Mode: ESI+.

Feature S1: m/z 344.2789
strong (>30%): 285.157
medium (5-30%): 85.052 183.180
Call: Ion formula probably C19H38NO4+. A better scan would help confirm this. Some main peaks are unassigned, so the spectrum may be mixed. RT 4.5 min.

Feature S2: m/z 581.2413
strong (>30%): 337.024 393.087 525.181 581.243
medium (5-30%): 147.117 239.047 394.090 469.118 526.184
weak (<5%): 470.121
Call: Precursor loses C4H8 to 525.181. Low-mass fragments fit 147.117 C11H15+. RT 7.9 min.

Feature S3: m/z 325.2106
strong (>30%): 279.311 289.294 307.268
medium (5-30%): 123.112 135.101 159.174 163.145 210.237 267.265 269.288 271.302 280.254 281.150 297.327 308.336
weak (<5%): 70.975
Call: Low-mass fragments fit 159.174 C10H23O+, 135.101 C6H15O3+. RT 8.4 min.

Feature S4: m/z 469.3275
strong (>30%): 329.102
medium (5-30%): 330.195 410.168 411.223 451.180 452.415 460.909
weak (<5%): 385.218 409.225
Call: Ion formula probably C28H46NaO4+. Another ion of the same compound would help confirm this. RT 14.5 min.

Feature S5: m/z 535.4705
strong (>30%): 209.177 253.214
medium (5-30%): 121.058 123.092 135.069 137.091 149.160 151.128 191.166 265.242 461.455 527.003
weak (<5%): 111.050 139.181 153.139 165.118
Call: The ion is C34H63O4+. A better scan would help confirm this. Some main peaks are unassigned, so the spectrum may be mixed. RT 17.8 min.

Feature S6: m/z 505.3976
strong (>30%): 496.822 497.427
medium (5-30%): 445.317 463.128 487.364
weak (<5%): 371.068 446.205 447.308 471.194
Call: Ion formula probably C30H53N2O4+. A better scan would help confirm this. Some main peaks are unassigned, so the spectrum may be mixed. RT 29.1 min.

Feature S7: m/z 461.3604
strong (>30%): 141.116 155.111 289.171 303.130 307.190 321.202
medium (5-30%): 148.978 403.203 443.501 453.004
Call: Ion formula probably C29H49O4+. Another ion of the same compound would help confirm this. Some main peaks are unassigned, so the spectrum may be mixed. RT 29.8 min.

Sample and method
Species: Homo sapiens
Mass spectrometer: LTQ Velos ETD
Clinical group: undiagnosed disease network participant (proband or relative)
Material: blood plasma
Method: LC-MS/MS lipidomics positive mode
Dataset: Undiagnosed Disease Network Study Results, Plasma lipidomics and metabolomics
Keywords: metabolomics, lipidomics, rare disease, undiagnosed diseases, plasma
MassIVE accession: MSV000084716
